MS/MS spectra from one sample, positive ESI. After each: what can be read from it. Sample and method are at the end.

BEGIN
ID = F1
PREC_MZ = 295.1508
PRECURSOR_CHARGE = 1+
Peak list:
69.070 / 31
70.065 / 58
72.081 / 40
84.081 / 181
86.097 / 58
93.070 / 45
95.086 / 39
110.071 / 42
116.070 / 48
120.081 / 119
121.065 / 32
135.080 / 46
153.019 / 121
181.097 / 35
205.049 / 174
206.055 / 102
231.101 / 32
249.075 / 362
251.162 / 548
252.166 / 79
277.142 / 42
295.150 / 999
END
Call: Mass differences fit CO2 to 251.162. Low-mass fragments fit 116.070 C5H10NO2+, 95.086 C7H11+, 93.070 C7H9+, 86.097 C5H12N+, 84.081 C5H10N+, 72.081 C4H10N+, 70.065 C4H8N+, 69.070 C5H9+. RT 160 s.

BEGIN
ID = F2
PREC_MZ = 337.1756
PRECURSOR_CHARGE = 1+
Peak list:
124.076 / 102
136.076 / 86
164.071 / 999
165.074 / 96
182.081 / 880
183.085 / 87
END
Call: C17H25N2O5+; most likely C17H24N2O5 as [M+H]+. No structure assigned. This scan alone may not settle the call. RT 160 s.
Peak formulas, by exact mass: 182.081 C9H12NO3+; 164.071 C9H10NO2+; 136.076 C8H10NO+; 124.076 C7H10NO+

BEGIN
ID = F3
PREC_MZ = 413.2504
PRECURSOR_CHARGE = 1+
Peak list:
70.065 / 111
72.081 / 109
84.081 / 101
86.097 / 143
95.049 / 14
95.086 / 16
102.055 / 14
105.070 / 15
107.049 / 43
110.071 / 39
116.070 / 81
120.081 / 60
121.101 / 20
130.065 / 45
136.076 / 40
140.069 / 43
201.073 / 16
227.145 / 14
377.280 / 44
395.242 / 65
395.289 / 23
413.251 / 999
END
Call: Mass differences fit H2O to 395.242. Low-mass fragments fit 130.065 C9H8N+, 120.081 C8H10N+, 116.070 C5H10NO2+, 110.071 C5H8N3+, 107.049 C7H7O+, 105.070 C8H9+, 102.055 C4H8NO2+, 95.086 C7H11+, 95.049 C6H7O+, 86.097 C5H12N+, 84.081 C5H10N+, 72.081 C4H10N+, 70.065 C4H8N+. Formula candidates: C18H33N6O5+ (score 0.34, explains 92%). RT 161 s.

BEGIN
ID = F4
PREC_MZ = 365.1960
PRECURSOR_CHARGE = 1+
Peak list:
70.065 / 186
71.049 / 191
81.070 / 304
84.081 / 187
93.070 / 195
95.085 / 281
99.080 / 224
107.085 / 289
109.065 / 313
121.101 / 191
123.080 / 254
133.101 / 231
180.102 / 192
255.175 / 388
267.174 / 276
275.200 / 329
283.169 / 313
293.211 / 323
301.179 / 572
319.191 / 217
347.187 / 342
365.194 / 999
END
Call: Mass differences fit H2O to 347.187, CH2O2 to 319.191, CH2O2 + H2O to 301.179. Low-mass fragments fit 107.085 C8H11+, 95.085 C7H11+, 93.070 C7H9+, 84.081 C5H10N+, 81.070 C6H9+, 71.049 C4H7O+, 70.065 C4H8N+. Formula candidates: C21H25N4O2+ (score 0.08, explains 95%). RT 166 s.

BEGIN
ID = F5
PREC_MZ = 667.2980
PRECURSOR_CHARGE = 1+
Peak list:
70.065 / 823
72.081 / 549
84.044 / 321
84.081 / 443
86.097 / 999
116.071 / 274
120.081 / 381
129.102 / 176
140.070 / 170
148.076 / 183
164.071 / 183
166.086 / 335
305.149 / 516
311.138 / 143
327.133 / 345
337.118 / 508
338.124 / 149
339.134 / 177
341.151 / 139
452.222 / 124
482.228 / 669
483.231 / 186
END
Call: Ion formula probably C34H43N4O10+. This scan alone may not settle the call. RT 167 s.
Peak formulas, by exact mass: 482.228 C26H32N3O6+; 341.151 C19H21N2O4+; 339.134 C19H19N2O4+; 337.118 C19H17N2O4+; 327.133 C18H19N2O4+; 311.138 C18H19N2O3+; 305.149 C16H21N2O4+; 166.086 C9H12NO2+; 164.071 C9H10NO2+; 148.076 C9H10NO+; 140.070 C7H10NO2+; 129.102 C6H13N2O+; 120.081 C8H10N+; 116.071 C5H10NO2+; 86.097 C5H12N+; 84.081 C5H10N+; 84.044 C4H6NO+; 72.081 C4H10N+; 70.065 C4H8N+
Structure candidates for C34H42N4O10 [M+H]+, most likely first: Cc1c(C=O)[nH]c(Cc2[nH]c3c(c2C)C(=O)C(C(=O)O)C3c2[nH]c(CC3NC(=O)C(C(O)CO)C3C)c(C)c2CCC(=O)O)c1CCO (in silico): 7%; COC(=O)C1C(=O)C2=C(C)C(CC3NC(=O)C(C)=C3CCO)=NC2C1c1[nH]c(CC2NC(=O)C(C(O)CO)=C2C)c(C)c1CCC(=O)O: 3%; none of these: 90%

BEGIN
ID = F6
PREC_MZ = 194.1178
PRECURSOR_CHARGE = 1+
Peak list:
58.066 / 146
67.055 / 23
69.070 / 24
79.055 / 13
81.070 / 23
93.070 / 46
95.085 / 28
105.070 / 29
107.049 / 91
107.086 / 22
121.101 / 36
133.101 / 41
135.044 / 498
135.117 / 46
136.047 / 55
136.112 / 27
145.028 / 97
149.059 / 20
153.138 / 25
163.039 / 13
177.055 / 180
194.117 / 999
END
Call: Ion formula probably C11H16NO2+. RT 167 s.
Peak formulas, by exact mass: 194.117 C11H16NO2+ (precursor); 136.112 C9H14N+; 135.117 C10H15+; 135.044 C8H7O2+; 107.086 C8H11+; 107.049 C7H7O+; 105.070 C8H9+; 95.085 C7H11+; 93.070 C7H9+; 81.070 C6H9+; 69.070 C5H9+; 67.055 C5H7+; 58.066 C3H8N+
Structure candidates for C11H16NO2 [M]+, most likely first: (4-carboxyphenyl)methyl-trimethylazanium, C[N+](C)(C)Cc1ccc(C(=O)O)cc1: 16%; none of these: 84%

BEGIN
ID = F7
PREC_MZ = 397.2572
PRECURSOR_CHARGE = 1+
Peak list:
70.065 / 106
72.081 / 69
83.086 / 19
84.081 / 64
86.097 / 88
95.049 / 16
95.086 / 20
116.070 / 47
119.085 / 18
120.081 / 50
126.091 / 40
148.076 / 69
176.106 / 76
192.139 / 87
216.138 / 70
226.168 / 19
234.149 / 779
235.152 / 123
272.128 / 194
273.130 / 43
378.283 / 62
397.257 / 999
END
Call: Low-mass fragments fit 120.081 C8H10N+, 116.070 C5H10NO2+, 86.097 C5H12N+, 84.081 C5H10N+, 72.081 C4H10N+, 70.065 C4H8N+. RT 168 s.

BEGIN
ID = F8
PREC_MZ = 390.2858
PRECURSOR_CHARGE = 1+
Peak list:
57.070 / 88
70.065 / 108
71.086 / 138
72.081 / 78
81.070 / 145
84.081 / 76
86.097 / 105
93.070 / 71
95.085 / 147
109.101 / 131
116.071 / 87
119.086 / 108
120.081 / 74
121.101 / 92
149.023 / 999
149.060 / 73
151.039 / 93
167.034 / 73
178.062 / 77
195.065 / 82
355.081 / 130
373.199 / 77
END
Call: C20H40NO6+; most likely C20H36O6 as [M+NH4]+. No structure assigned. RT 177 s.
Peak formulas, by exact mass: 195.065 C10H11O4+; 167.034 C8H7O4+; 151.039 C8H7O3+; 149.060 C9H9O2+; 149.023 C8H5O3+; 119.086 C9H11+; 109.101 C8H13+; 95.085 C7H11+; 93.070 C7H9+; 81.070 C6H9+; 71.086 C5H11+; 57.070 C4H9+

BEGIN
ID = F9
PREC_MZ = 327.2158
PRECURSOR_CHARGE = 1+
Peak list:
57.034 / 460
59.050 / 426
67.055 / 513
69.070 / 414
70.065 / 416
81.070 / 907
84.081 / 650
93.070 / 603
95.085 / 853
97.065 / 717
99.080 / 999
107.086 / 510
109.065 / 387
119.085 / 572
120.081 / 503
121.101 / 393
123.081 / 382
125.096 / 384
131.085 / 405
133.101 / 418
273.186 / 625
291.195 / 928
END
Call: Mass differences fit 2 H2O to 291.195. Low-mass fragments fit 131.085 C10H11+, 123.081 C8H11O+, 120.081 C8H10N+, 119.085 C9H11+, 107.086 C8H11+, 97.065 C6H9O+, 95.085 C7H11+, 93.070 C7H9+, 84.081 C5H10N+, 81.070 C6H9+, 70.065 C4H8N+, 69.070 C5H9+, 67.055 C5H7+, 59.050 C3H7O+, 57.034 C3H5O+. RT 177 s.

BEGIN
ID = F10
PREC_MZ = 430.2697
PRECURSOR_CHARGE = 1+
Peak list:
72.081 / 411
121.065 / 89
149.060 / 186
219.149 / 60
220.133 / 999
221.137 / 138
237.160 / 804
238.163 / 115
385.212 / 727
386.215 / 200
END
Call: Mass differences fit C2H7N to 385.212. Formula candidates: C24H36N3O4+ (score 0.51, explains 85%). Top candidate: [M+H]+ of C24H35N3O4. If C24H36N3O4+: peaks explained: 385.212 C22H29N2O4+, 237.160 C13H21N2O2+, 220.133 C13H18NO2+, 219.149 C13H19N2O+, 149.060 C9H9O2+, 121.065 C8H9O+, 72.081 C4H10N+. RT 178 s.

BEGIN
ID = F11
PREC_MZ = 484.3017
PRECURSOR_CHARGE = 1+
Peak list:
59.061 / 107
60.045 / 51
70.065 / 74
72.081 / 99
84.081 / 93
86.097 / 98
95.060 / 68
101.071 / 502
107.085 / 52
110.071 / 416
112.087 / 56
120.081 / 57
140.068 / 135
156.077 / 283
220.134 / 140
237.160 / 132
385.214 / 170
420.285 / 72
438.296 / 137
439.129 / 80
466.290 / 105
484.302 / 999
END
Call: Ion formula probably C24H42N3O7+. RT 179 s.
Peak formulas, by exact mass: 484.302 C24H42N3O7+ (precursor); 466.290 C24H40N3O6+; 438.296 C23H40N3O5+; 420.285 C23H38N3O4+; 385.214 C22H29N2O4+; 237.160 C13H21N2O2+; 220.134 C13H18NO2+; 156.077 C6H10N3O2+; 120.081 C8H10N+; 112.087 C5H10N3+; 110.071 C5H8N3+; 107.085 C8H11+; 101.071 C4H9N2O+; 95.060 C5H7N2+; 86.097 C5H12N+; 84.081 C5H10N+; 72.081 C4H10N+; 70.065 C4H8N+; 60.045 C2H6NO+; 59.061 C2H7N2+

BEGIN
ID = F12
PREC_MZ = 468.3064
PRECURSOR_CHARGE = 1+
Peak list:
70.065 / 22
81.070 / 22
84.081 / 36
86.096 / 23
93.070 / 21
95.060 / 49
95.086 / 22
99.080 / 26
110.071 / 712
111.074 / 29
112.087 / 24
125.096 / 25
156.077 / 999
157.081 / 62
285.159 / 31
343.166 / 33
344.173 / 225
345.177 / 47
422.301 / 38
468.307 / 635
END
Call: C24H42N3O6+; most likely C24H41N3O6 as [M+H]+. No structure assigned. This scan alone may not settle the call. RT 184 s.
Peak formulas, by exact mass: 468.307 C24H42N3O6+ (precursor); 156.077 C6H10N3O2+; 110.071 C5H8N3+; 95.060 C5H7N2+
Structure candidates for C24H41N3O6 [M+H]+, most likely first: CCCCCCCCC1OOC(CCCCCCCC(=O)NC(Cc2cnc[nH]2)C(=O)O)O1 (in silico): 10%; none of these: 90%

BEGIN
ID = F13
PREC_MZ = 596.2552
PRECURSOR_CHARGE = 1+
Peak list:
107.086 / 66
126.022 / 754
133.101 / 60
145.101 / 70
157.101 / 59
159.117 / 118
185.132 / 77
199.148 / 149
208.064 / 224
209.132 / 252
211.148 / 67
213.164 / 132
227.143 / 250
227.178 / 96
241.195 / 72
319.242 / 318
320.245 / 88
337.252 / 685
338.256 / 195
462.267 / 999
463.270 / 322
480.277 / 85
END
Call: [M+H]+ of C26H45NO10S2; a weak lead is 3-Sulfocholyltaurine, CC(CCC(=O)NCCS(=O)(=O)O)C1CCC2C3C(O)CC4CC(OS(=O)(=O)O)CCC4(C)C3CC(O)C12C or something close to it. RT 185 s.
Peak formulas, by exact mass: 337.252 C24H33O+; 319.242 C24H31+; 241.195 C18H25+; 227.178 C17H23+; 227.143 C16H19O+; 213.164 C16H21+; 211.148 C16H19+; 209.132 C16H17+; 208.064 C7H14NO4S+; 199.148 C15H19+; 185.132 C14H17+; 159.117 C12H15+; 157.101 C12H13+; 145.101 C11H13+; 126.022 C2H8NO3S+; 107.086 C8H11+
Structure candidates for C26H45NO10S2 [M+H]+, most likely first: 3-Sulfocholyltaurine, CC(CCC(=O)NCCS(=O)(=O)O)C1CCC2C3C(O)CC4CC(OS(=O)(=O)O)CCC4(C)C3CC(O)C12C: 40%; CC(CCC(=O)NCCS(=O)(=O)O)C1CCC2C3C(OS(=O)(=O)O)CC4CC(O)CCC4(C)C3CC(O)C12C: 13%; CC(CCC(=O)NCCS(=O)(=O)O)C1CCC2C3C(OS(=O)(=O)O)C(O)C4CC(O)CCC4(C)C3CCC12C: 6%; none of these: 41%

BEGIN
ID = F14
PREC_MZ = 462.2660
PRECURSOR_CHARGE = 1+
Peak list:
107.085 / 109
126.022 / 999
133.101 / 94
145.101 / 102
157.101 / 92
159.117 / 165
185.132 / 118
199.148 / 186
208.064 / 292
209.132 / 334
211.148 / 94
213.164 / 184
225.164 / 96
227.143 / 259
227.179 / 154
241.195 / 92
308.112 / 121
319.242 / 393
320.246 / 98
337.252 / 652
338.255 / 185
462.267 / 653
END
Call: Ion formula probably C26H40NO4S+. Possibly formed in the source. RT 186 s.
Peak formulas, by exact mass: 462.267 C26H40NO4S+ (precursor); 337.252 C24H33O+; 319.242 C24H31+; 241.195 C18H25+; 227.179 C17H23+; 227.143 C16H19O+; 225.164 C17H21+; 213.164 C16H21+; 211.148 C16H19+; 209.132 C16H17+; 208.064 C7H14NO4S+; 199.148 C15H19+; 185.132 C14H17+; 159.117 C12H15+; 157.101 C12H13+; 145.101 C11H13+; 126.022 C2H8NO3S+; 107.085 C8H11+

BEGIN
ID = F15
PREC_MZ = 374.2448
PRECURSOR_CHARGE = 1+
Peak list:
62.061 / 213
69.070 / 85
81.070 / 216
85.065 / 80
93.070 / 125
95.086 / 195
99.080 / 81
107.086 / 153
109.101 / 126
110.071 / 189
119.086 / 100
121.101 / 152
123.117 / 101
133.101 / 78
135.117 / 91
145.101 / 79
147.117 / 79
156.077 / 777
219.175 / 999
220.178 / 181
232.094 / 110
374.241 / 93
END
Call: Ion formula probably C21H32N3O3+. This scan alone may not settle the call. RT 191 s.
Peak formulas, by exact mass: 374.241 C21H32N3O3+ (precursor); 219.175 C15H23O+; 156.077 C6H10N3O2+; 147.117 C11H15+; 145.101 C11H13+; 135.117 C10H15+; 123.117 C9H15+; 119.086 C9H11+; 110.071 C5H8N3+; 109.101 C8H13+; 107.086 C8H11+; 99.080 C6H11O+; 95.086 C7H11+; 93.070 C7H9+; 85.065 C5H9O+; 81.070 C6H9+; 69.070 C5H9+; 62.061 C2H8NO+

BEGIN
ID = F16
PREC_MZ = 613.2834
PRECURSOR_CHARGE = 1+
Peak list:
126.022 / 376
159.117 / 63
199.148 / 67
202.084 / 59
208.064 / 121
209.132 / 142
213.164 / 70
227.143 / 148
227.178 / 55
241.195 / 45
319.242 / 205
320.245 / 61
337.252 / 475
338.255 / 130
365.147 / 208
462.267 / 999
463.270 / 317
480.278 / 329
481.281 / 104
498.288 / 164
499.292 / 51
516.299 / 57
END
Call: [M+NH4]+ of C26H45NO10S2; a weak lead is 3-Sulfocholyltaurine, CC(CCC(=O)NCCS(=O)(=O)O)C1CCC2C3C(O)CC4CC(OS(=O)(=O)O)CCC4(C)C3CC(O)C12C or something close to it. RT 195 s.
Peak formulas, by exact mass: 516.299 C26H46NO7S+; 480.278 C22H42NO10+; 365.147 C16H29O5S2+; 241.195 C18H25+; 227.143 C16H19O+; 213.164 C16H21+; 208.064 C7H14NO4S+; 199.148 C15H19+; 159.117 C12H15+; 126.022 C2H8NO3S+
Structure candidates for C26H45NO10S2 [M+NH4]+, most likely first: 3-Sulfocholyltaurine, CC(CCC(=O)NCCS(=O)(=O)O)C1CCC2C3C(O)CC4CC(OS(=O)(=O)O)CCC4(C)C3CC(O)C12C: 28%; CC(CCC(=O)NCCS(=O)(=O)O)C1CCC2C3C(OS(=O)(=O)O)CC4CC(O)CCC4(C)C3CC(O)C12C: 14%; CC(CCC(=O)NCCS(=O)(=O)O)C1CCC2C3C(O)CC4CC(O)CCC4(C)C3CC(OS(=O)(=O)O)C12C (in silico): 3%; none of these: 55%

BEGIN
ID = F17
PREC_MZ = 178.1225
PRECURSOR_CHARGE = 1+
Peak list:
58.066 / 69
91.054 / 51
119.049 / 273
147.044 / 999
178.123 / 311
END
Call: C11H16NO+; most likely C11H16NO as [M]+. No structure assigned. Much of the strong signal is not assigned to this ion. RT 198 s.

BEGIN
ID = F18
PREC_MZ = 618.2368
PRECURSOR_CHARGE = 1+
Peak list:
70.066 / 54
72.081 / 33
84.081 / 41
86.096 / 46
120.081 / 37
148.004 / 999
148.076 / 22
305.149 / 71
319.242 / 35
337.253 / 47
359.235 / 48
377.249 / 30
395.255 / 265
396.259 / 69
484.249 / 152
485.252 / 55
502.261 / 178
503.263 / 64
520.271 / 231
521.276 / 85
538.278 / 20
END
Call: [M+Na]+ of C26H45NO10S2; a weak lead is 3-Sulfocholyltaurine, CC(CCC(=O)NCCS(=O)(=O)O)C1CCC2C3C(O)CC4CC(OS(=O)(=O)O)CCC4(C)C3CC(O)C12C or something close to it. Likely class: Steroids and steroid derivatives. RT 202 s.
Peak formulas, by exact mass: 520.271 C26H43NNaO6S+; 86.096 C5H12N+; 84.081 C5H10N+; 70.066 C4H8N+
Structure candidates for C26H45NO10S2 [M+Na]+, most likely first: 3-Sulfocholyltaurine, CC(CCC(=O)NCCS(=O)(=O)O)C1CCC2C3C(O)CC4CC(OS(=O)(=O)O)CCC4(C)C3CC(O)C12C: 14%; CC(CCC(=O)NCCS(=O)(=O)O)C1CCC2C3C(OS(=O)(=O)O)CC4CC(O)CCC4(C)C3CC(O)C12C: 9%; CC(CCC(=O)NCCS(=O)(=O)O)C1CCC2C3C(OS(=O)(=O)O)C(O)C4CC(O)CCC4(C)C3CCC12C: 7%; none of these: 70%

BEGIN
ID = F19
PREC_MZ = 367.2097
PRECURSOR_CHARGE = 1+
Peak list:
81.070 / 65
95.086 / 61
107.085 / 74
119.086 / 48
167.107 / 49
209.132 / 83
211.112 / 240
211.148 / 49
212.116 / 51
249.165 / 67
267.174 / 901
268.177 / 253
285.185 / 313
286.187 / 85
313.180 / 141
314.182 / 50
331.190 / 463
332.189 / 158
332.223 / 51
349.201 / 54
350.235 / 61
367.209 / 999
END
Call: C20H31O6+; most likely C20H30O6 as [M+H]+. No structure assigned. This scan alone may not settle the call. RT 202 s.
Peak formulas, by exact mass: 367.209 C20H31O6+ (precursor); 349.201 C20H29O5+; 331.190 C20H27O4+; 313.180 C20H25O3+; 285.185 C19H25O2+; 267.174 C19H23O+; 249.165 C19H21+; 167.107 C10H15O2+; 119.086 C9H11+; 107.085 C8H11+; 95.086 C7H11+; 81.070 C6H9+

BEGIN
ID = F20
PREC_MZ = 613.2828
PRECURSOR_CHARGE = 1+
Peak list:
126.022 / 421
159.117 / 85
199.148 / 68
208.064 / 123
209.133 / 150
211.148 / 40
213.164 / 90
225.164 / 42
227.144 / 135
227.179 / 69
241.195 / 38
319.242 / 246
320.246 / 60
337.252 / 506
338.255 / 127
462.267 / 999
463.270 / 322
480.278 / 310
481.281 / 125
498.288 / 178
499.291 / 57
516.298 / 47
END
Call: [M+NH4]+ of C26H45NO10S2; a weak lead is 3-Sulfocholyltaurine, CC(CCC(=O)NCCS(=O)(=O)O)C1CCC2C3C(O)CC4CC(OS(=O)(=O)O)CCC4(C)C3CC(O)C12C or something close to it. RT 206 s.
Peak formulas, by exact mass: 516.298 C26H46NO7S+; 462.267 C22H40NO9+; 227.179 C17H23+; 227.144 C16H19O+; 225.164 C17H21+; 213.164 C16H21+; 211.148 C16H19+; 208.064 C7H14NO4S+; 199.148 C15H19+; 159.117 C12H15+; 126.022 C2H8NO3S+
Structure candidates for C26H45NO10S2 [M+NH4]+, most likely first: 3-Sulfocholyltaurine, CC(CCC(=O)NCCS(=O)(=O)O)C1CCC2C3C(O)CC4CC(OS(=O)(=O)O)CCC4(C)C3CC(O)C12C: 28%; CC(CCC(=O)NCCS(=O)(=O)O)C1CCC2C3C(OS(=O)(=O)O)CC4CC(O)CCC4(C)C3CC(O)C12C: 14%; CC(CCC(=O)NCCS(=O)(=O)O)C1CCC2C3C(O)CC4CC(O)CCC4(C)C3CC(OS(=O)(=O)O)C12C (in silico): 3%; none of these: 55%

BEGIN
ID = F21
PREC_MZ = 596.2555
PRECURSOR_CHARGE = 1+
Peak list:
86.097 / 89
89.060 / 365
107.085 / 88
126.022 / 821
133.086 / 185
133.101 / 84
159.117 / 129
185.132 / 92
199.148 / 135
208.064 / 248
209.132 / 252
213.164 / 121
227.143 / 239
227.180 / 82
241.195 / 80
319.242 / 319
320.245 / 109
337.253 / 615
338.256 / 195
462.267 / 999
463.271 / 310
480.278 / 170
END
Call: [M+H]+ of C26H45NO10S2; a weak lead is 3-Sulfocholyltaurine, CC(CCC(=O)NCCS(=O)(=O)O)C1CCC2C3C(O)CC4CC(OS(=O)(=O)O)CCC4(C)C3CC(O)C12C or something close to it. RT 206 s.
Peak formulas, by exact mass: 480.278 C22H42NO10+; 462.267 C22H40NO9+; 337.253 C24H33O+; 319.242 C24H31+; 241.195 C18H25+; 227.180 C17H23+; 227.143 C16H19O+; 213.164 C16H21+; 209.132 C16H17+; 208.064 C7H14NO4S+; 199.148 C15H19+; 185.132 C14H17+; 159.117 C12H15+; 126.022 C2H8NO3S+; 107.085 C8H11+; 89.060 C4H9O2+; 86.097 C5H12N+
Structure candidates for C26H45NO10S2 [M+H]+, most likely first: 3-Sulfocholyltaurine, CC(CCC(=O)NCCS(=O)(=O)O)C1CCC2C3C(O)CC4CC(OS(=O)(=O)O)CCC4(C)C3CC(O)C12C: 16%; none of these: 84%

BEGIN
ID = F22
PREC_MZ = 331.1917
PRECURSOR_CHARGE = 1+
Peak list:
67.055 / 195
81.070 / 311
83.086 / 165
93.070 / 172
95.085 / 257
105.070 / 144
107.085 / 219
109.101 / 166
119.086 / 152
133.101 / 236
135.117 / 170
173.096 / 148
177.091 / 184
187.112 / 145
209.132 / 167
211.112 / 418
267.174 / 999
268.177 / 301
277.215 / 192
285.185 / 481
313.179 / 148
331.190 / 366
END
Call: C20H27O4+; most likely C20H26O4 as [M+H]+. No structure assigned. RT 207 s.
Peak formulas, by exact mass: 331.190 C20H27O4+ (precursor); 313.179 C20H25O3+; 285.185 C19H25O2+; 267.174 C19H23O+; 211.112 C15H15O+; 209.132 C16H17+; 187.112 C13H15O+; 177.091 C11H13O2+; 173.096 C12H13O+; 135.117 C10H15+; 119.086 C9H11+; 109.101 C8H13+; 107.085 C8H11+; 105.070 C8H9+; 95.085 C7H11+; 93.070 C7H9+; 83.086 C6H11+; 81.070 C6H9+; 67.055 C5H7+
Structure candidates for C20H26O4 [M+H]+, most likely first: 15-Hydroxy-7-oxodehydroabietic acid, CC(C)(O)c1ccc2c(c1)C(=O)CC1C(C)(C(=O)O)CCCC21C: 17%; C=C1C(=O)C23CCC4C(C)(C(=O)O)CCCC4(C)C2=CCC1(O)C3: 9%; C=C(CO)c1ccc2c(c1)C(O)CC1C(C)(C(=O)O)CCCC21C: 7%; C=C1C(=O)C23CC1CC=C2C1(C)CCCC(C)(C(=O)O)C1C(O)C3: 4%; none of these: 63%

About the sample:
Species: Mus musculus
Mass spectrometer: Q Exactive
Study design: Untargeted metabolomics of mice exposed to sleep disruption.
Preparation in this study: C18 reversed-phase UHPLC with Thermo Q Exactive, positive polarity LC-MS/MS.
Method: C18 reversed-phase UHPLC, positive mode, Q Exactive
Strain: C57BL/6N
Treatment: sleep disruption (group not specified)
Data set: ONR MouseStudy
Repository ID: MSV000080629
